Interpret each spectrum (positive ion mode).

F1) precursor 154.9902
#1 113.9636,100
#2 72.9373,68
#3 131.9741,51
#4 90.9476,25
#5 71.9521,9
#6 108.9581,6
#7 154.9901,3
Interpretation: Reads as inorganic or metal-containing ion. Retention time: 3.3 min.

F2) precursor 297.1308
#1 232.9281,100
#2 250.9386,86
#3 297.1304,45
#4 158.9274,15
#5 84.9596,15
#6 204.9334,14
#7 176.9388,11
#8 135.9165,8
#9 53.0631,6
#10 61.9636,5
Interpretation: Reads as inorganic or metal-containing ion. Retention time: 3.3 min.

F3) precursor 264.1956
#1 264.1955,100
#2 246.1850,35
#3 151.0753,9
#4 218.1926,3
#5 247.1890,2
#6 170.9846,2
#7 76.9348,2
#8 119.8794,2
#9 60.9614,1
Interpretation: [M+H]+ of C16H25NO2; best candidate, uncertain: 10-(6-methyl-2-pyridinyl)decanoic acid, Cc1cccc(CCCCCCCCCC(=O)O)n1. Retention time: 3.5 min.
Ranked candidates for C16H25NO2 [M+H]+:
- 10-(6-methyl-2-pyridinyl)decanoic acid, Cc1cccc(CCCCCCCCCC(=O)O)n1 (0.52)
- something else (0.48)
Peak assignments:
- 151.0753: C9H11O2+
- 246.1850: C16H24NO+ loss of H2O
- 264.1955: C16H26NO2+ (precursor)

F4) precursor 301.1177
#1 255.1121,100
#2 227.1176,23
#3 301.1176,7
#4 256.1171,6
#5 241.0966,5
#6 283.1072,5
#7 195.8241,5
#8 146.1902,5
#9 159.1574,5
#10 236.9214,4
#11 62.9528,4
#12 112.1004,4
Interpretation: Likely formula C16H16N2O4 ([M+H]+, ion C16H17N2O4+). Retention time: 3.5 min.
Ranked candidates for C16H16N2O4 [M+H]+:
- C=CC1=C(C)C(=CC2=C(C)C(=CCC(=O)O)C(=O)N2)NC1=O (in silico) (0.05)
- C=CC1=C(C)C(=O)NC1=CC1=C(C)C(=CCC(=O)O)C(=O)N1 (in silico) (0.05)
- something else (0.90)
Peak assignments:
- 227.1176: C14H15N2O+ loss of C2H2O3
- 241.0966: C14H13N2O2+ loss of C2H4O2
- 255.1121: C15H15N2O2+ loss of CH2O2
- 283.1072: C16H15N2O3+ loss of H2O
- 301.1176: C16H17N2O4+ (precursor)

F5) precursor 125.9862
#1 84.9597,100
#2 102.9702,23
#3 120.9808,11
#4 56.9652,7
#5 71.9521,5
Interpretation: Likely calcium adduct ion: CaC3H4NO2+. Retention time: 3.5 min.

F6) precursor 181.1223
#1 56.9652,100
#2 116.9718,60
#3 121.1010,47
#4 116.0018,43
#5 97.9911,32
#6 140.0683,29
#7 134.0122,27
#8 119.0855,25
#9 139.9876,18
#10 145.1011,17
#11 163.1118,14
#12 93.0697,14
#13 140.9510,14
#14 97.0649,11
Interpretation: Composition C11H17O2+; not identified further. Another ion of the same compound would help confirm this. Much of the strong signal is not assigned to this ion. Retention time: 3.5 min.

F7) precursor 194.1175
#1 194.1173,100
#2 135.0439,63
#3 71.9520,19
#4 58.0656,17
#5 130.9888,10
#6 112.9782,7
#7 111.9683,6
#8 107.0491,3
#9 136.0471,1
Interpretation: Likely formula C11H16NO2 ([M]+, ion C11H16NO2+). Retention time: 3.6 min.
Ranked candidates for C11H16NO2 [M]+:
- (4-carboxyphenyl)methyl-trimethylazanium, C[N+](C)(C)Cc1ccc(C(=O)O)cc1 (0.48)
- (3-carboxyphenyl)methyl-trimethylazanium, C[N+](C)(C)Cc1cccc(C(=O)O)c1 (0.03)
- something else (0.49)
Peak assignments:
- 58.0656: C3H8N+
- 107.0491: C7H7O+ loss of C4H9NO
- 135.0439: C8H7O2+ loss of C3H9N
- 194.1173: C11H16NO2+ (precursor)

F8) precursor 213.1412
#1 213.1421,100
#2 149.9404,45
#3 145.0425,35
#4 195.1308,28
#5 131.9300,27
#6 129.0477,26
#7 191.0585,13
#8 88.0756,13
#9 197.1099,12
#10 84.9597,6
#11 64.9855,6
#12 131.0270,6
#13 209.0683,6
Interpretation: Precursor loses H2O to 195.1308. No formula scored well. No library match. Retention time: 3.6 min.

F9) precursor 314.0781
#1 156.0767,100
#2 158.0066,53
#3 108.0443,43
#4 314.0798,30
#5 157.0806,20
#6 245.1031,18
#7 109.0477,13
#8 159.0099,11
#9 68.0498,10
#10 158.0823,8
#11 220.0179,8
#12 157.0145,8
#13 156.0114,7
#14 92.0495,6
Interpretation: By mass alone: 156.0767 C6H10N3O2+, 108.0443 C6H6NO+, 92.0495 C6H6N+, 68.0498 C4H6N+. No formula scored well. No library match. Retention time: 3.6 min.

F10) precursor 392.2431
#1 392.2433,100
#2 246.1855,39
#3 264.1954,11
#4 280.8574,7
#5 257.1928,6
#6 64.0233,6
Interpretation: Tentative composition C22H34NO5+. Retention time: 3.6 min.
Peak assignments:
- 246.1855: C16H24NO+
- 264.1954: C16H26NO2+
- 392.2433: C22H34NO5+ (precursor)

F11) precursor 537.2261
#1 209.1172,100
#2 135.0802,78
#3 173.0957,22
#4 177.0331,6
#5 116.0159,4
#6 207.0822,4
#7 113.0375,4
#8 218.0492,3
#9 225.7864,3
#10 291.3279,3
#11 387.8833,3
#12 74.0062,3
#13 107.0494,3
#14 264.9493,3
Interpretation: Likely formula C26H36N2O8S ([M+H]+, ion C26H37N2O8S+). Retention time: 3.7 min.
Ranked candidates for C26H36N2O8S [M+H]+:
- CC(C)(c1ccc(OCC(O)CO)cc1)c1ccc(OCC(O)CSCC(N)C(=O)NCC(=O)O)cc1 (in silico) (0.16)
- something else (0.84)
Peak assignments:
- 116.0159: C4H6NOS+
- 135.0802: C9H11O+
- 173.0957: C12H13O+
- 209.1172: C12H17O3+

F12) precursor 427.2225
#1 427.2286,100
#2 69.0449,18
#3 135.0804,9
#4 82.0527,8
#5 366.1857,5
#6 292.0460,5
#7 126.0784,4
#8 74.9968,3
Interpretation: Ranked ion formulas (unconfirmed): C24H31N2O5+, score 0.65. The first would be C24H30N2O5 as [M+H]+. Under C24H31N2O5+: fragment formulas: 135.0804 C9H11O+, 69.0449 C3H5N2+. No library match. Retention time: 3.7 min.

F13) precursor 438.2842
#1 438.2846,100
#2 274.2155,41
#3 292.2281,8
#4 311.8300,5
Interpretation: Tentative composition C24H40NO6+. Retention time: 3.7 min.
Peak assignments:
- 274.2155: C18H28NO+
- 438.2846: C24H40NO6+ (precursor)

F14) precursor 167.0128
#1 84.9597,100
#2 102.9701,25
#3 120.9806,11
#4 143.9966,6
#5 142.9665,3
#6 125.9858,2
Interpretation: Reads as inorganic or metal-containing ion. Retention time: 3.7 min.

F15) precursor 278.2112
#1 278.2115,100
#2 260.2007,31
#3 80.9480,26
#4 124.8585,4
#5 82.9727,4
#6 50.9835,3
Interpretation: Likely formula C17H27NO2 ([M+H]+, ion C17H28NO2+). Retention time: 3.8 min.

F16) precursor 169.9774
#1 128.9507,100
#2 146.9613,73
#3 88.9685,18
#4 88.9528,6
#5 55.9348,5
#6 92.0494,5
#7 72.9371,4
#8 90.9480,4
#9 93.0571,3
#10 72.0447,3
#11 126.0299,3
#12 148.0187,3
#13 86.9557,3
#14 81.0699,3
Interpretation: Reads as inorganic or metal-containing ion. Retention time: 3.8 min.

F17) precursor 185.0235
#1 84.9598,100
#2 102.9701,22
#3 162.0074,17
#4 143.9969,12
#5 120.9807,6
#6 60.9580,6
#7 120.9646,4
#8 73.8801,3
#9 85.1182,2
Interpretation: Likely calcium adduct ion: CaC5H9N2O3+. Retention time: 3.8 min.

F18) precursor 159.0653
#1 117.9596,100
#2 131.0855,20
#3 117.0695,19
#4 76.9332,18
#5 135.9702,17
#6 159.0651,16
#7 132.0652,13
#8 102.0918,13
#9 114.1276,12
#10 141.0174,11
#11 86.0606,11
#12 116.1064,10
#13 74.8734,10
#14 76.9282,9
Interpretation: Reads as inorganic or metal-containing ion. Retention time: 3.8 min.

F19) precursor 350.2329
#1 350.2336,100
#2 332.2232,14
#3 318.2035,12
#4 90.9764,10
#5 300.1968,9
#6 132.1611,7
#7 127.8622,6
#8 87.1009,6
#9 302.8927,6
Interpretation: Composition C20H32NO4+; not identified further. This scan alone may not settle the call. Retention time: 3.8 min.

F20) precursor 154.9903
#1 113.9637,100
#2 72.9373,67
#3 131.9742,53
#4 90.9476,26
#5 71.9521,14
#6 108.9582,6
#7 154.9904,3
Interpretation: Reads as inorganic or metal-containing ion. Retention time: 3.9 min.

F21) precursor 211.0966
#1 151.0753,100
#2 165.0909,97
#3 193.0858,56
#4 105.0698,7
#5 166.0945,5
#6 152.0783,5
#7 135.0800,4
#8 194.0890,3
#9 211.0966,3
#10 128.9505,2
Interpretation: [M+H]+ of C11H14O4; a weak lead is 3-(3,5-dimethoxyphenyl)propanoic acid, COc1cc(CCC(=O)O)cc(OC)c1 or something close to it. Likely class: Phenylpropanoic acids. Retention time: 3.9 min.
Ranked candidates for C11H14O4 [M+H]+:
- 3-(3,5-dimethoxyphenyl)propanoic acid, COc1cc(CCC(=O)O)cc(OC)c1 (0.38)
- something else (0.62)
Peak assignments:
- 105.0698: C8H9+
- 151.0753: C9H11O2+ loss of C2H4O2
- 165.0909: C10H13O2+ loss of CH2O2
- 193.0858: C11H13O3+ loss of H2O
- 211.0966: C11H15O4+ (precursor)

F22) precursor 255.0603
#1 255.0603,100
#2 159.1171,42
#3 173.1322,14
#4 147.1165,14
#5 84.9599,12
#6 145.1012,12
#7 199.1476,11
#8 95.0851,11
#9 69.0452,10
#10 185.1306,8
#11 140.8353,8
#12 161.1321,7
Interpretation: By mass alone: 69.0452 C3H5N2+. No formula scored well. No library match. Retention time: 3.9 min.

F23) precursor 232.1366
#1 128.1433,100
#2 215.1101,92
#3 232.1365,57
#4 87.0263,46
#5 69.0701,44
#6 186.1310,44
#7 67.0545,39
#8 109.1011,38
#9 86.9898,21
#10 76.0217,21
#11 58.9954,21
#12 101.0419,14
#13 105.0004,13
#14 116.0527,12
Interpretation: Likely 2-heptyl-1,3-thiazolidine-4-carboxylic acid, CCCCCCCC1NC(C(=O)O)CS1 (C11H21NO2S, [M+H]+). Likely class: Carboxylic acids and derivatives. Retention time: 3.9 min.
Ranked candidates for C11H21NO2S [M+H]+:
- 2-heptyl-1,3-thiazolidine-4-carboxylic acid, CCCCCCCC1NC(C(=O)O)CS1 (0.71)
- 2-heptan-3-yl-1,3-thiazolidine-4-carboxylic acid, CCCCC(CC)C1NC(C(=O)O)CS1 (0.03)
- something else (0.26)
Peak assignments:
- 58.9954: C2H3S+
- 67.0545: C5H7+
- 69.0701: C5H9+
- 76.0217: C2H6NS+
- 86.9898: C3H3OS+
- 87.0263: C4H7S+
- 101.0419: C5H9S+
- 105.0004: C3H5O2S+
- 109.1011: C8H13+
- 116.0527: C5H10NS+
- 128.1433: C8H18N+
- 186.1310: C10H20NS+ loss of CH2O2
- 215.1101: C11H19O2S+ loss of NH3
- 232.1365: C11H22NO2S+ (precursor)

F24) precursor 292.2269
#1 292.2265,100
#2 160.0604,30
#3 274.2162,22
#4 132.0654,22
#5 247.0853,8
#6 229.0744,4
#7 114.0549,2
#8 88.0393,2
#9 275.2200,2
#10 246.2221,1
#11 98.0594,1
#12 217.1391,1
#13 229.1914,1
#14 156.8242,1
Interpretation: Tentative composition C18H30NO2+. Retention time: 4.0 min.

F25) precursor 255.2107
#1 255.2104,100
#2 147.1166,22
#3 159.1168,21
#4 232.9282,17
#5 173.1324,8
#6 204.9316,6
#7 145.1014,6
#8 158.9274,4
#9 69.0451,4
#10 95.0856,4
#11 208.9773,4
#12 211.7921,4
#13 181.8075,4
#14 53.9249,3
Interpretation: Composition C19H27+; not identified further. This scan alone may not settle the call. Retention time: 4.0 min.
Ranked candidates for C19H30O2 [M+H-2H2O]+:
- CC12CCC3C(CCC4CC(O)CCC43C)C1=CCC2O (0.06)
- CC12C=CCC1C1C(O)CC3CC(O)CCC3(C)C1CC2 (0.05)
- something else (0.89)
Peak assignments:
- 95.0856: C7H11+
- 145.1014: C11H13+
- 147.1166: C11H15+
- 159.1168: C12H15+ loss of C7H12
- 173.1324: C13H17+ loss of C6H10
- 255.2104: C19H27+ (precursor)

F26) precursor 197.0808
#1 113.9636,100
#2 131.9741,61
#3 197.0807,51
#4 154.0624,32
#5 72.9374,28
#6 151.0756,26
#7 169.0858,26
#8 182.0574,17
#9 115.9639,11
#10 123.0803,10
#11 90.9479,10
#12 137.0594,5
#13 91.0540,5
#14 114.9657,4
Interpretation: Likely formula C10H12O4 ([M+H]+, ion C10H13O4+). Much of the strong signal is not assigned to this ion. Retention time: 4.0 min.

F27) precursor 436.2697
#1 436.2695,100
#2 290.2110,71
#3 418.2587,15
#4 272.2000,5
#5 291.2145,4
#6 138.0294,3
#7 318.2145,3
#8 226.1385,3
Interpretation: Likely formula C24H37NO6 ([M+H]+, ion C24H38NO6+). Retention time: 4.0 min.
Peak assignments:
- 272.2000: C18H26NO+
- 290.2110: C18H28NO2+
- 418.2587: C24H36NO5+ loss of H2O
- 436.2695: C24H38NO6+ (precursor)

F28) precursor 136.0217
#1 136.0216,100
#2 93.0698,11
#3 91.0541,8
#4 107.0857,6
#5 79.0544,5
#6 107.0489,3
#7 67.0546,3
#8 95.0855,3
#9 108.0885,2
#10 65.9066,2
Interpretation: Tentative composition C7H6NS+. Retention time: 4.1 min.

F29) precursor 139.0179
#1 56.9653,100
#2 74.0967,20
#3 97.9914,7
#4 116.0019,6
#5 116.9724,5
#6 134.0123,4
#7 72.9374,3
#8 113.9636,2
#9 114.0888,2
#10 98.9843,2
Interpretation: Reads as inorganic or metal-containing ion. Retention time: 4.1 min.

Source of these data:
Source: Homo sapiens
Acquired on: Q Exactive
Preparation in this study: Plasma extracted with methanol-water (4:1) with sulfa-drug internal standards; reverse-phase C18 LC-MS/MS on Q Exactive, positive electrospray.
Method: C18 positive mode Q Exactive
Clinical group: sleep deprivation
Extract: methanol-water (4:1)
Material: blood plasma
Time: Visit1
Sampling clock time: 11:15
Dataset: ONR Primary - Human-Plasma
